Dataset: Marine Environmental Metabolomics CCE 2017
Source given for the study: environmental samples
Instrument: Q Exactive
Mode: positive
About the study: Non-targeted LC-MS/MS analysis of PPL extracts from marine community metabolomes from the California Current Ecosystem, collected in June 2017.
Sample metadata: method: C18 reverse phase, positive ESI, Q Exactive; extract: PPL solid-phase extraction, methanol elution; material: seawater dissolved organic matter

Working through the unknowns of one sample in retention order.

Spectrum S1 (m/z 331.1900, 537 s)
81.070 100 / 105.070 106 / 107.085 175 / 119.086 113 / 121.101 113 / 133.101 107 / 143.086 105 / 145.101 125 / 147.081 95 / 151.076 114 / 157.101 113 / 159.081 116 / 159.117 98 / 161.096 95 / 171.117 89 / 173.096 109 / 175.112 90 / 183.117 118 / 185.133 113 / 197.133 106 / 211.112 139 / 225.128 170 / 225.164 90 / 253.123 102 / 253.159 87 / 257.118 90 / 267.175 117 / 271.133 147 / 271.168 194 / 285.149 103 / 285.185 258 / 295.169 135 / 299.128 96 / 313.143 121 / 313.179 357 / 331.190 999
Small ions: 171.117 C13H15+, 159.117 C12H15+, 151.076 C9H11O2+, 143.086 C11H11+, 121.101 C9H13+, 119.086 C9H11+, 107.085 C8H11+, 105.070 C8H9+, 81.070 C6H9+. Formula: undetermined. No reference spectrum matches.

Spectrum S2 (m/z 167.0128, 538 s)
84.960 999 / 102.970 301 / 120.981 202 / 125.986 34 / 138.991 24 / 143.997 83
Likely inorganic or metal-containing ion. Estimated probability 0.80.

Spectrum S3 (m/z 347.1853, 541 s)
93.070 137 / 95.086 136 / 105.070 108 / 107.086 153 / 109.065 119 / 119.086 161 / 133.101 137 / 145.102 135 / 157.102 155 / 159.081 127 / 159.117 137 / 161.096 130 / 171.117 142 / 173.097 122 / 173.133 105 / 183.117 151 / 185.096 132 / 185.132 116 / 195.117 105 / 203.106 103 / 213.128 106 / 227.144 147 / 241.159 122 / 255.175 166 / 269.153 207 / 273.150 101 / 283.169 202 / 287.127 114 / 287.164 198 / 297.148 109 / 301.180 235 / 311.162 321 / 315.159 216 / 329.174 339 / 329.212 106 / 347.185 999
Small ions: 173.133 C13H17+, 171.117 C13H15+, 159.117 C12H15+, 119.086 C9H11+, 109.065 C7H9O+, 107.086 C8H11+, 105.070 C8H9+, 95.086 C7H11+, 93.070 C7H9+. Formula: undetermined. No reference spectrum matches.

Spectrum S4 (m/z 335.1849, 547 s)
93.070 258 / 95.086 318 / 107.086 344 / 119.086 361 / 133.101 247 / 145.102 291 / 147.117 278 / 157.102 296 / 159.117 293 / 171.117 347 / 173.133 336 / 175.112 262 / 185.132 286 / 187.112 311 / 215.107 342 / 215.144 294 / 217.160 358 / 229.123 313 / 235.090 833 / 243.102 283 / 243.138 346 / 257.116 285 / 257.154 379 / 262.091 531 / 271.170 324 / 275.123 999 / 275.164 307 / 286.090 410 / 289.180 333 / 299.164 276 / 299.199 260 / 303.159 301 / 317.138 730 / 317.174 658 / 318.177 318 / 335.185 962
Small ions: 173.133 C13H17+, 171.117 C13H15+, 159.117 C12H15+, 147.117 C11H15+, 119.086 C9H11+, 107.086 C8H11+, 95.086 C7H11+, 93.070 C7H9+. Formula: undetermined. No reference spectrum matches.

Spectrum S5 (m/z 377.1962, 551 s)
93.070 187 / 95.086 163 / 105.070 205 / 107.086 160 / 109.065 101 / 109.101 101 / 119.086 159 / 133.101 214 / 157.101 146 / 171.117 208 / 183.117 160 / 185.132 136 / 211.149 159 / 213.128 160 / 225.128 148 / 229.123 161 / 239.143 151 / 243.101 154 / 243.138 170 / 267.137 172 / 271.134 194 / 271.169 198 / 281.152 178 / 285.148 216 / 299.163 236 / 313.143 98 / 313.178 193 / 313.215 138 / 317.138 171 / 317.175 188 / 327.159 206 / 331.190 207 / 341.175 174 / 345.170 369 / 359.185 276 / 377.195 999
Small ions: 171.117 C13H15+, 119.086 C9H11+, 109.101 C8H13+, 109.065 C7H9O+, 107.086 C8H11+, 105.070 C8H9+, 95.086 C7H11+, 93.070 C7H9+. Formula: undetermined. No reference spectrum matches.

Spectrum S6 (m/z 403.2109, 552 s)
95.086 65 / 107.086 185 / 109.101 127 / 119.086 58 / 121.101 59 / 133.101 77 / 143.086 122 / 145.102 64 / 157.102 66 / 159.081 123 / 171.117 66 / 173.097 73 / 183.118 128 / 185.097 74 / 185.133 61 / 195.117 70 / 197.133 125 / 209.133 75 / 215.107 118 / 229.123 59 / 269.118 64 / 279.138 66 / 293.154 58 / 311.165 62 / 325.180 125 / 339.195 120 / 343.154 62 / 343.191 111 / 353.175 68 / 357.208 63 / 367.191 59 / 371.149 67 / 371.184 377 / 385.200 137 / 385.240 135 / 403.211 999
Small ions: 171.117 C13H15+, 143.086 C11H11+, 121.101 C9H13+, 119.086 C9H11+, 109.101 C8H13+, 107.086 C8H11+, 95.086 C7H11+. Formula: undetermined. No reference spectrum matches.

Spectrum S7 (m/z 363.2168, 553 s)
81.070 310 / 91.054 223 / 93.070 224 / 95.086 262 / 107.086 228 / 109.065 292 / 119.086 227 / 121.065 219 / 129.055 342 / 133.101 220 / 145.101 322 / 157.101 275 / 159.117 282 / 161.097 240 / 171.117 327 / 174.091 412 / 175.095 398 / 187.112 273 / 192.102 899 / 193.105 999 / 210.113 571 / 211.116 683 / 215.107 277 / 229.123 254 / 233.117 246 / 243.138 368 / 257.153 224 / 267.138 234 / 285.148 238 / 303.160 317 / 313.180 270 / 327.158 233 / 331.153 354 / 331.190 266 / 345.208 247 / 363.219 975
Small ions: 171.117 C13H15+, 159.117 C12H15+, 129.055 C6H9O3+, 121.065 C8H9O+, 119.086 C9H11+, 109.065 C7H9O+, 107.086 C8H11+, 95.086 C7H11+, 93.070 C7H9+, 91.054 C7H7+, 81.070 C6H9+. Formula: undetermined. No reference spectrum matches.

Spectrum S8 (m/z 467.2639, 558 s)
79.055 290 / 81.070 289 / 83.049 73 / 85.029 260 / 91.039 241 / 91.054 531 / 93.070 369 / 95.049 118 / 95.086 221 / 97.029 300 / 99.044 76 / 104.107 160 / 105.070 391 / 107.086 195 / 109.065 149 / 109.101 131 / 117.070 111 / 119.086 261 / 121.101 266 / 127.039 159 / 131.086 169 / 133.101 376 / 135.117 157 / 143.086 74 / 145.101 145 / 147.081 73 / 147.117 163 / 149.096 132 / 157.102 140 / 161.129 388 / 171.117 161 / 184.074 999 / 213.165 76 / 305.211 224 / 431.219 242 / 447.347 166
Small ions: 171.117 C13H15+, 161.129 C7H17N2O2+, 149.096 C10H13O+, 147.117 C11H15+, 143.086 C11H11+, 135.117 C10H15+, 131.086 C10H11+, 127.039 C6H7O3+, 121.101 C9H13+, 119.086 C9H11+, 117.070 C9H9+, 109.101 C8H13+, 109.065 C7H9O+, 107.086 C8H11+, 105.070 C8H9+, 104.107 C5H14NO+, 99.044 C5H7O2+, 97.029 C5H5O2+, 95.086 C7H11+, 95.049 C6H7O+, 93.070 C7H9+, 91.054 C7H7+, 91.039 C3H7O3+, 85.029 C4H5O2+, 83.049 C5H7O+, 81.070 C6H9+, 79.055 C6H7+. Formula: undetermined. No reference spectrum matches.

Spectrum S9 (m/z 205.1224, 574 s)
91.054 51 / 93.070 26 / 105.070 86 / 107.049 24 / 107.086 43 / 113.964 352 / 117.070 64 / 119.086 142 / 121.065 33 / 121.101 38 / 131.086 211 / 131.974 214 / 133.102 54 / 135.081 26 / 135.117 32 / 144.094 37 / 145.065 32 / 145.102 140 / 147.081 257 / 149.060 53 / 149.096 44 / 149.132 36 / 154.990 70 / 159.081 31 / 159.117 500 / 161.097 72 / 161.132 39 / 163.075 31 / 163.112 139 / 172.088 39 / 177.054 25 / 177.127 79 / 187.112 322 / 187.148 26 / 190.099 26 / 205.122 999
Small ions: 163.112 C11H15O+, 161.132 C12H17+, 159.117 C12H15+, 149.132 C11H17+, 135.117 C10H15+, 135.081 C9H11O+, 131.086 C10H11+, 121.101 C9H13+, 121.065 C8H9O+, 119.086 C9H11+, 117.070 C9H9+, 107.086 C8H11+, 105.070 C8H9+, 93.070 C7H9+, 91.054 C7H7+. Formula: undetermined. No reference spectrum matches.

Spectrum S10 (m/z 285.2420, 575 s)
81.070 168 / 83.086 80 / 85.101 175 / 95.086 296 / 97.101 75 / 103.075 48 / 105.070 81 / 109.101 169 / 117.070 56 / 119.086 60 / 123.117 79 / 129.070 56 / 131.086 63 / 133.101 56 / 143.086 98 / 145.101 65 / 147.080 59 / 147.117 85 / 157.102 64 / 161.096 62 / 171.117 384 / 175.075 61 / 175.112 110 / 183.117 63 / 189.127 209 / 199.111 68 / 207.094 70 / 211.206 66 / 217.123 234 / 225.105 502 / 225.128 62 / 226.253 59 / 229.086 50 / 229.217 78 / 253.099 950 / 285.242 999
Small ions: 123.117 C9H15+, 109.101 C8H13+, 103.075 C5H11O2+, 97.101 C7H13+, 95.086 C7H11+, 85.101 C6H13+, 83.086 C6H11+, 81.070 C6H9+. Formula: undetermined. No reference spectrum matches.

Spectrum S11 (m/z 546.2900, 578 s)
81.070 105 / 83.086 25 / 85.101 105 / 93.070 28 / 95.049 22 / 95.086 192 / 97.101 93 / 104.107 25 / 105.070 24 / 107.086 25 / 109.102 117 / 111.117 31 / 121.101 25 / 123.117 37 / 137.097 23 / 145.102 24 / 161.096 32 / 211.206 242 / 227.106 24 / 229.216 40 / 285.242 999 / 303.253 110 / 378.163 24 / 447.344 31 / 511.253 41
Small ions: 109.102 C8H13+, 97.101 C7H13+, 95.086 C7H11+, 85.101 C6H13+, 81.070 C6H9+. Formula: undetermined. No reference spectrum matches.

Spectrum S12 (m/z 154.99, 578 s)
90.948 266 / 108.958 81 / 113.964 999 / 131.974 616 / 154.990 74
Likely inorganic or metal-containing ion. Estimated probability 0.80.

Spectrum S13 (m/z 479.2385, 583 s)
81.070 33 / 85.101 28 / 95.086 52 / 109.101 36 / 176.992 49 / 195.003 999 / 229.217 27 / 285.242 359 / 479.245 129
Small ions: 95.086 C7H11+. Formula: undetermined. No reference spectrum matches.

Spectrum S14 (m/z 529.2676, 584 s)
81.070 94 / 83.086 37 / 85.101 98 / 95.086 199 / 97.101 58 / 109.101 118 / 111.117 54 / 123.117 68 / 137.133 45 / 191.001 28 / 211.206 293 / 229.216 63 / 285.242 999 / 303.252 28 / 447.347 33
Small ions: 123.117 C9H15+, 111.117 C8H15+, 109.101 C8H13+, 97.101 C7H13+, 95.086 C7H11+, 85.101 C6H13+, 81.070 C6H9+. Formula: undetermined. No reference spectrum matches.

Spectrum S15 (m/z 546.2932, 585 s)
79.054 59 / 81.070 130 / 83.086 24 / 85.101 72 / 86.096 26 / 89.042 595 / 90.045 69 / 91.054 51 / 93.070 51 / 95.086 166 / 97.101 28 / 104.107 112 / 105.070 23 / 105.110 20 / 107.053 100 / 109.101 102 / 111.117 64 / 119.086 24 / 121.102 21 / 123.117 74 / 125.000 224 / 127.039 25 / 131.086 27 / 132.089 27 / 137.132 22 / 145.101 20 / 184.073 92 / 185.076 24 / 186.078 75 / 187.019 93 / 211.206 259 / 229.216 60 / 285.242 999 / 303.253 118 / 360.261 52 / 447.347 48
Small ions: 123.117 C9H15+, 111.117 C8H15+, 109.101 C8H13+, 104.107 C5H14NO+, 95.086 C7H11+, 93.070 C7H9+, 91.054 C7H7+, 85.101 C6H13+, 81.070 C6H9+, 79.054 C6H7+. Formula: undetermined. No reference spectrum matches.

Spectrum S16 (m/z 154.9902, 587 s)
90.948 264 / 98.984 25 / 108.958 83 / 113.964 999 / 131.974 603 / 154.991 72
Likely inorganic or metal-containing ion. Estimated probability 0.80.
